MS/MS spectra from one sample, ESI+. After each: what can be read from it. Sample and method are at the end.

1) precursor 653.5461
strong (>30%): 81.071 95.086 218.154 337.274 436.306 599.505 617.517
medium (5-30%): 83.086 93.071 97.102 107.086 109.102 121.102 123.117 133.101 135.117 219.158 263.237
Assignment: By mass alone: 135.117 C10H15+, 133.101 C10H13+, 123.117 C9H15+, 121.102 C9H13+, 109.102 C8H13+, 107.086 C8H11+, 97.102 C7H13+, 95.086 C7H11+, 93.071 C7H9+, 83.086 C6H11+, 81.071 C6H9+. tR 11.0 min.

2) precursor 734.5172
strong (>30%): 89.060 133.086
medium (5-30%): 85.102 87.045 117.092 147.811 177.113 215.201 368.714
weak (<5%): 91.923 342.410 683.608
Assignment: By mass alone: 117.092 C6H13O2+, 89.060 C4H9O2+, 87.045 C4H7O2+. Possible markers: 89.060 (polyethylene glycol unit). Formula candidates: C42H72NO9+ (67% of fragment height). tR 9.1 min.

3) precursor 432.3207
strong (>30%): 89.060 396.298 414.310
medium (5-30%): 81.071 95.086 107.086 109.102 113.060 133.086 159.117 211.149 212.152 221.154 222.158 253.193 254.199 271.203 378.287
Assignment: Tentative composition C27H43O4+. What was isolated is the M+1 isotope of that ion. tR 6.3 min.

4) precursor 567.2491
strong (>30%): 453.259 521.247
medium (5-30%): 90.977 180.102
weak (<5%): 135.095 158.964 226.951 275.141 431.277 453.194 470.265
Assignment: Precursor loses CH2O2 to 521.247. Formula candidates: C26H39N4O8S+ (78% of fragment height). tR 7.0 min.

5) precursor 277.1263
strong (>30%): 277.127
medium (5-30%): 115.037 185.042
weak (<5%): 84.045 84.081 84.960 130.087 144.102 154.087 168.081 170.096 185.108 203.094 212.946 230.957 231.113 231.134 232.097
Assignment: By mass alone: 154.087 C8H12NO2+, 130.087 C6H12NO2+, 84.081 C5H10N+, 84.045 C4H6NO+. Possible markers: 84.081 (lysine or pipecolate immonium). tR 0.5 min.

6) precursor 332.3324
strong (>30%): 91.055 [C7H7+] 332.331 [C23H42N+ (precursor)]
medium (5-30%): 240.269 [C16H34N+ (loss of C7H8)]
weak (<5%): 81.071 93.071 105.071 128.954 135.118 148.121
Assignment: [M]+ of C23H42N; a weak lead is Benzyl-dimethyl-tetradecylammonium, CCCCCCCCCCCCCC[N+](C)(C)Cc1ccccc1 or something close to it. tR 10.5 min.
Ranked candidates for C23H42N [M]+: 0.64 Benzyl-dimethyl-tetradecylammonium, CCCCCCCCCCCCCC[N+](C)(C)Cc1ccccc1; 0.36 something else

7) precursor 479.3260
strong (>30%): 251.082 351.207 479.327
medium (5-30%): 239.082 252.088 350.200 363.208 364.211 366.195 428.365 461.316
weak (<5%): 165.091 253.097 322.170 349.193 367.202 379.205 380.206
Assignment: Precursor loses H2O to 461.316. Formula candidates: C30H43N2O3+ (77% of fragment height). Top candidate: [M+H]+ of C30H42N2O3. If C30H43N2O3+: fragments: 461.316 C30H41N2O2+, 367.202 C22H27N2O3+, 363.208 C23H27N2O2+, 351.207 C22H27N2O2+, 349.193 C22H25N2O2+, 253.097 C15H13N2O2+, 251.082 C15H11N2O2+, 239.082 C14H11N2O2+. tR 10.9 min.

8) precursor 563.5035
strong (>30%): 81.071 [C6H9+] 83.086 [C6H11+] 95.086 [C7H11+] 97.102 [C7H13+] 109.102 [C8H13+] 121.102 [C9H13+] 135.118 [C10H15+] 149.133 [C11H17+] 265.251 445.404 [C30H53O2+] 527.481 [C36H63O2+ (loss of 2 H2O)]
medium (5-30%): 79.055 [C6H7+] 91.925 93.071 [C7H9+] 105.070 [C8H9+] 107.086 [C8H11+] 123.117 [C9H15+] 137.133 [C10H17+]
Assignment: Tentative composition C36H67O4+. tR 11.8 min.

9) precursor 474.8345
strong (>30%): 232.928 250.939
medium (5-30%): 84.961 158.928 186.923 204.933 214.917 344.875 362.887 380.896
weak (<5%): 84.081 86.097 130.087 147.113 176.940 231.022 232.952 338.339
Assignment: Likely inorganic or metal-containing ion. tR 0.4 min.

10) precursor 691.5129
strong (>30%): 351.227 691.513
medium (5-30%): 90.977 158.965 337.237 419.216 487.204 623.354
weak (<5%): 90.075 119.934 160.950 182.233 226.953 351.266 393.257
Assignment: Tentative composition C39H72NaO8+. Another ion of the same compound would help confirm this. tR 10.6 min.

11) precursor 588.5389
strong (>30%): 264.269 [C18H34N+]
medium (5-30%): 252.268 [C17H34N+] 282.279 [C18H36NO+] 284.296 [C18H38NO+] 570.526 [C38H68NO2+ (loss of H2O)]
weak (<5%): 81.071 82.066 93.070 95.086 266.285 552.515
Assignment: A weak lead: Cer 38:4;O2, C38H69NO3, [M+H]+. tR 12.4 min.

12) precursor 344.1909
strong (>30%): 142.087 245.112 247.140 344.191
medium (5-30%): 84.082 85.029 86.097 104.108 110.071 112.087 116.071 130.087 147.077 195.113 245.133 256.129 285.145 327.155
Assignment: By mass alone: 147.077 C5H11N2O3+, 142.087 C7H12NO2+, 130.087 C6H12NO2+, 116.071 C5H10NO2+, 112.087 C5H10N3+, 110.071 C5H8N3+, 104.108 C5H14NO+, 86.097 C5H12N+, 85.029 C4H5O2+, 84.082 C5H10N+. Possible markers: 84.082 (lysine or pipecolate immonium). tR 0.4 min.

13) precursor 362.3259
strong (>30%): 90.977 344.316 [C20H42NO3+ (loss of H2O)] 362.328 [C20H44NO4+ (precursor)]
medium (5-30%): 81.070 [C6H9+] 83.086 [C6H11+] 90.056 [C3H8NO2+] 95.086 [C7H11+] 147.081 158.964 279.268 [C19H35O+ (loss of CH9NO3)] 308.295 [C20H38NO+ (loss of 3 H2O)] 326.305 [C20H40NO2+ (loss of 2 H2O)]
weak (<5%): 80.050 [C5H6N+] 97.102 [C7H13+] 226.952 240.267 278.285 [C19H36N+ (loss of CH8O4)] 290.287
Assignment: Tentative composition C20H44NO4+. tR 9.0 min.

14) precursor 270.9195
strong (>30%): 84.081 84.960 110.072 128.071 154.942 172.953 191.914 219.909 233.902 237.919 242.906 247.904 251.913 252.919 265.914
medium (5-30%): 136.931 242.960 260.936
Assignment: Likely inorganic or metal-containing ion. tR 0.4 min.

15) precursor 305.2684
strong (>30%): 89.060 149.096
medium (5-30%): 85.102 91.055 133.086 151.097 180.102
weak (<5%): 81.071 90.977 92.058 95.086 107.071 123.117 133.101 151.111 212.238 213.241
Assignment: The ion is C17H37O4+. tR 9.8 min.

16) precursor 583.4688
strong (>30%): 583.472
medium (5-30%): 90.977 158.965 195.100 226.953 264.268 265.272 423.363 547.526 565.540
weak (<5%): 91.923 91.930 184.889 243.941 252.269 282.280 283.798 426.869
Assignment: Tentative composition C36H64NaO4+. Another ion of the same compound would help confirm this. tR 11.5 min.

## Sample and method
Organism or sample type: Mus musculus
Instrument: Q Exactive
Study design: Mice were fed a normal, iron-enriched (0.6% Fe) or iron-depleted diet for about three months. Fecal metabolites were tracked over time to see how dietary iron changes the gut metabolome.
This injection: extract: methanol-water (4:1); treatment: iron-deficient diet; health: healthy; method: C18 reverse phase, positive ESI, Q Exactive; material: feces; time: day 82
Data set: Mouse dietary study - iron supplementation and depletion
